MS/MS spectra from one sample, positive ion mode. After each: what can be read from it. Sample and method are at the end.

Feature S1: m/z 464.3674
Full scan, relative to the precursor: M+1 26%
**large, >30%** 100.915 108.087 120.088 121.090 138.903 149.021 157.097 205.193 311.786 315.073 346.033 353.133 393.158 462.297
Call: Best ion formula, uncertain: C28H50NO4+. A better scan would help confirm this. Much of the strong signal is not assigned to this ion. It comes off at 14.7 min. Energy setting: 35.

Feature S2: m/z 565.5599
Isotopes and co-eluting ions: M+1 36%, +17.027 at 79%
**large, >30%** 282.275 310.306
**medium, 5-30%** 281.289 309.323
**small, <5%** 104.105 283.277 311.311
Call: Likely N-[2-(hexadecanoylamino)ethyl]octadecanamide, CCCCCCCCCCCCCCCCCC(=O)NCCNC(=O)CCCCCCCCCCCCCCC or a close isomer (C36H72N2O2, [M+H]+). Likely class: Fatty Acyls. It comes off at 14.3 min. Energy setting: 43.
Peak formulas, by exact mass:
- 282.275 C18H36NO+
- 309.323 C20H41N2+
- 310.306 C20H40NO+
Ranked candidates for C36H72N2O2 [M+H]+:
- N-[2-(hexadecanoylamino)ethyl]octadecanamide, CCCCCCCCCCCCCCCCCC(=O)NCCNC(=O)CCCCCCCCCCCCCCC: 0.73
- something else: 0.27

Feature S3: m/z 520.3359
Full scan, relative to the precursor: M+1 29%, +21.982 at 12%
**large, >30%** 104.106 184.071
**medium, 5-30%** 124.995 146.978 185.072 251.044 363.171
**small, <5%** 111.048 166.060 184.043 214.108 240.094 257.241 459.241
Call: Ion C26H51NO7P+, likely [M+H]+ of C26H50NO7P; structure open. Likely class: Glycerophospholipids. It comes off at 14.4 min. Energy setting: 39.
Peak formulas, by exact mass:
- 104.106 C5H14NO+
- 184.071 C5H15NO4P+
- 251.044 C12H12O4P+

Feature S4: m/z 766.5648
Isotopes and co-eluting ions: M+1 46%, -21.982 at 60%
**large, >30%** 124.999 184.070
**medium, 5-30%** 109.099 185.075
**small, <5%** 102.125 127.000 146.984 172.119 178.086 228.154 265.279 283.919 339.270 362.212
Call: The ion is C44H81NO7P+. Likely class: Glycerophospholipids. A better scan would help confirm this. It comes off at 14.3 min. Energy setting: 59.
Peak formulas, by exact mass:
- 109.099 C8H13+
- 124.999 C2H6O4P+
- 184.070 C9H12O4+•

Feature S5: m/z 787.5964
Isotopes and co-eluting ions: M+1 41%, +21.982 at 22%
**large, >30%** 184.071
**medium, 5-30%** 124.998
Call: The ion is C44H85NO8P+. The selected precursor is its M+1 isotope peak. It comes off at 14.5 min. Energy setting: 61.

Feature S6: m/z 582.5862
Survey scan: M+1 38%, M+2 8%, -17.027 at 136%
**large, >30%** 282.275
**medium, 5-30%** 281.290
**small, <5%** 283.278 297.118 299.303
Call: The ion is C36H76N3O2+. This ion alone may not settle the call. Much of the strong signal is not assigned to this ion. It comes off at 14.7 min. Energy setting: 44.

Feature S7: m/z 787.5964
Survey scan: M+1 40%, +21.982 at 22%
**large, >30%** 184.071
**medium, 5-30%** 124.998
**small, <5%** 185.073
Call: The ion is C44H85NO8P+. Likely class: Glycerophospholipids. The selected precursor is its M+1 isotope peak. It comes off at 14.7 min. Energy setting: 61.

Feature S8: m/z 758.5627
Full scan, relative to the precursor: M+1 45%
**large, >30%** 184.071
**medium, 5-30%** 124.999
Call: Ion C42H81NO8P+, likely [M+H]+ of C42H80NO8P; structure open. Likely class: Glycerophospholipids. It comes off at 14.6 min. Energy setting: 58.
Peak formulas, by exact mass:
- 124.999 C2H6O4P+
- 184.071 C5H15NO4P+

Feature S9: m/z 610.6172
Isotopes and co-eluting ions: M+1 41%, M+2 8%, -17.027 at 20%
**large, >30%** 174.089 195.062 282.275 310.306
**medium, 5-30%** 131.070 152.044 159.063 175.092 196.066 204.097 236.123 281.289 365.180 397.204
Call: Best ion formula, uncertain: C38H80N3O2+. This ion alone may not settle the call. Much of the strong signal is not assigned to this ion. It comes off at 14.7 min. Energy setting: 46.

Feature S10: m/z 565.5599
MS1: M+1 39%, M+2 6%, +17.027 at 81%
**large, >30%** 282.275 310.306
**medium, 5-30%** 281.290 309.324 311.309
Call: Best ion formula, uncertain: C36H73N2O2+. The call may need more than this one scan. Much of the strong signal is not assigned to this ion. It comes off at 14.7 min. Energy setting: 43.

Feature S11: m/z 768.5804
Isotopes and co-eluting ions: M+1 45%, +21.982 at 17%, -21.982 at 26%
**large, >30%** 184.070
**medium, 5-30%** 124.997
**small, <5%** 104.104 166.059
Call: Best ion formula, uncertain: C44H81NO7P+. The selected precursor is its M+2 isotope peak. It comes off at 14.4 min. Energy setting: 59.

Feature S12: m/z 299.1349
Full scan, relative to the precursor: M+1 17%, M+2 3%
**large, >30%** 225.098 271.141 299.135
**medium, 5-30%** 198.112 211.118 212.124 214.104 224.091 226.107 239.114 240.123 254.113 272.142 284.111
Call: Neutral losses: CO to 271.141, CH3NO to 254.113, C2H4O2 to 239.114. It comes off at 14.7 min. Energy setting: 21.

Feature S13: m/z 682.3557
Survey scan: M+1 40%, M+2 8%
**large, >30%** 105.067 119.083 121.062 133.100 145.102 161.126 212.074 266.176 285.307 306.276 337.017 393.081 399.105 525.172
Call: Low-mass fragments fit 133.100 C10H13+. It comes off at 14.8 min. Energy setting: 52.

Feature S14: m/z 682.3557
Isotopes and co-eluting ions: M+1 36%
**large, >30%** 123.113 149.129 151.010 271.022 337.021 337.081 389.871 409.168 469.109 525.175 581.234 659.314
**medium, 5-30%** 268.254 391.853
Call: Unassigned. It comes off at 14.2 min. Energy setting: 52.

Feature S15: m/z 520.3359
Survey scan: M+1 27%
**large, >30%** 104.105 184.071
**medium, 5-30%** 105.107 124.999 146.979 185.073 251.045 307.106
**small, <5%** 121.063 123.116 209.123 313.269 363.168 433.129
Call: Ion C26H51NO7P+, likely [M+H]+ of C26H50NO7P; structure open. Likely class: Glycerophospholipids. It comes off at 14.7 min. Energy setting: 39.
Peak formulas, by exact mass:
- 104.105 C5H14NO+
- 124.999 C2H6O4P+
- 184.071 C5H15NO4P+
- 251.045 C12H12O4P+

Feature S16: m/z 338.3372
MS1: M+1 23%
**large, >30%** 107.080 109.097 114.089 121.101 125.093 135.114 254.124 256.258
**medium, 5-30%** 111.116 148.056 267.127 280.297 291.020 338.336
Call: Best ion formula, uncertain: C22H44NO+. A better scan would help confirm this. Much of the strong signal is not assigned to this ion. It comes off at 14.6 min. Energy setting: 24.6.

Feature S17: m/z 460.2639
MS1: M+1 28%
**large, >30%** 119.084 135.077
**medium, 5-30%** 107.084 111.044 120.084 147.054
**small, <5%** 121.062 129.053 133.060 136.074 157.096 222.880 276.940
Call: The ion is C26H38NO6+. A better scan would help confirm this. It comes off at 14.5 min. Energy setting: 34.
Peak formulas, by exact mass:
- 107.084 C8H11+
- 111.044 C6H7O2+
- 119.084 C9H11+
- 129.053 C6H9O3+
- 136.074 C8H10NO+

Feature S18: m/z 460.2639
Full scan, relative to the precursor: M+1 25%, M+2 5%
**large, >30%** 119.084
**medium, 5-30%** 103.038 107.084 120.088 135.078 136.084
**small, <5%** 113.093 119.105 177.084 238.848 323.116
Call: The ion is C26H38NO6+. A better scan would help confirm this. It comes off at 14.2 min. Energy setting: 34.
Peak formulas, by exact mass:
- 103.038 C4H7O3+
- 107.084 C8H11+
- 119.084 C9H11+
- 135.078 C9H11O+

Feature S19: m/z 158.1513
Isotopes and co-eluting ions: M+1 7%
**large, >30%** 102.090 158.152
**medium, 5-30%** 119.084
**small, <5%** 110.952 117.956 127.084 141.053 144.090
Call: Neutral losses: C4H8 to 102.090. It comes off at 14.6 min. Energy setting: 10.

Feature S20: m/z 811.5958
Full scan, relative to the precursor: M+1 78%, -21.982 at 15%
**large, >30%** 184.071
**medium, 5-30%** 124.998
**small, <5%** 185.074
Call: The ion is C46H85NO8P+. Likely class: Glycerophospholipids. The selected precursor is its M+1 isotope peak. It comes off at 14.4 min. Energy setting: 62.

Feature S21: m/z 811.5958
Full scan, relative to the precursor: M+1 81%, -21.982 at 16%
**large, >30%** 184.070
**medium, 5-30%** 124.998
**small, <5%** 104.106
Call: The ion is C46H85NO8P+. Likely class: Glycerophospholipids. The selected precursor is its M+1 isotope peak. It comes off at 14.2 min. Energy setting: 62.

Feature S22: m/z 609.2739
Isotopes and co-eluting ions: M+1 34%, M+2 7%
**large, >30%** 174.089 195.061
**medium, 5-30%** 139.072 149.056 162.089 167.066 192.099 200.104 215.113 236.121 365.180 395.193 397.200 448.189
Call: The ion is C33H41N2O9+. A better scan would help confirm this. It comes off at 14.2 min. Energy setting: 46.

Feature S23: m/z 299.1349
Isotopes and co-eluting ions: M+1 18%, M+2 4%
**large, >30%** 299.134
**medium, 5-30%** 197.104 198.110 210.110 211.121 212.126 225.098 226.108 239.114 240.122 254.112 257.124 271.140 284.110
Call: Neutral losses: CO to 271.140, C2H2O to 257.124, C2H4O2 to 239.114. It comes off at 14.3 min. Energy setting: 21.

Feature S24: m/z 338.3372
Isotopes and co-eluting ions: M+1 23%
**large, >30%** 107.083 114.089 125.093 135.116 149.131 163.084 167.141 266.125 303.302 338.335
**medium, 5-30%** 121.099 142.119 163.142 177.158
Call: Low-mass fragments fit 135.116 C10H15+. It comes off at 14.4 min. Energy setting: 24.6.

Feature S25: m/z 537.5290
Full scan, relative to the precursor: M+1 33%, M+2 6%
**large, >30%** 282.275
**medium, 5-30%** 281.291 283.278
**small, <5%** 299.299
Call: Tentatively N-[2-(hexadecanoylamino)ethyl]hexadecanamide, CCCCCCCCCCCCCCCC(=O)NCCNC(=O)CCCCCCCCCCCCCCC or a related isomer (C34H68N2O2, [M+H]+). Likely class: Fatty Acyls. It comes off at 14.5 min. Energy setting: 41.
Peak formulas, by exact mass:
- 282.275 C18H36NO+
Ranked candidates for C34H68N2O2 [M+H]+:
- N-[2-(hexadecanoylamino)ethyl]hexadecanamide, CCCCCCCCCCCCCCCC(=O)NCCNC(=O)CCCCCCCCCCCCCCC: 0.68
- something else: 0.32

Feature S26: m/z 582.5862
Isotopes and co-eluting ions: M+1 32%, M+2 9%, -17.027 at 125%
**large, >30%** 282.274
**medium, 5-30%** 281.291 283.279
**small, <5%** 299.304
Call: The ion is C36H76N3O2+. This ion alone may not settle the call. Much of the strong signal is not assigned to this ion. It comes off at 14.2 min. Energy setting: 44.

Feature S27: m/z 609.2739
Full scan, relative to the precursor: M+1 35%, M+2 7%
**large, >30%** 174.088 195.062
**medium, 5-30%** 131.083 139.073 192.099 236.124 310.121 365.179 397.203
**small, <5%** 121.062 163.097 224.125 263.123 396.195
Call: The ion is C33H41N2O9+. It comes off at 14.4 min. Energy setting: 46.

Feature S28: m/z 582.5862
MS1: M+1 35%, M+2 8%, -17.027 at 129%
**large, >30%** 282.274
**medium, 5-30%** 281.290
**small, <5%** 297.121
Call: The ion is C36H76N3O2+. This ion alone may not settle the call. Much of the strong signal is not assigned to this ion. It comes off at 14.5 min. Energy setting: 44.

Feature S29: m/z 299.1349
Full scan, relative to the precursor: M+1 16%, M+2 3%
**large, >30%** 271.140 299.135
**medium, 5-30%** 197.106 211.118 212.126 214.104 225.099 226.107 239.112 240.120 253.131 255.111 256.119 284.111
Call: Neutral losses: CO to 271.140, CH2O2 to 253.131. It comes off at 14.5 min. Energy setting: 21.

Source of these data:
Organism or sample type: Homo sapiens
Acquired on: Agilent 6550 QTOF
Method: RPLC positive mode
Material: follicular fluid
This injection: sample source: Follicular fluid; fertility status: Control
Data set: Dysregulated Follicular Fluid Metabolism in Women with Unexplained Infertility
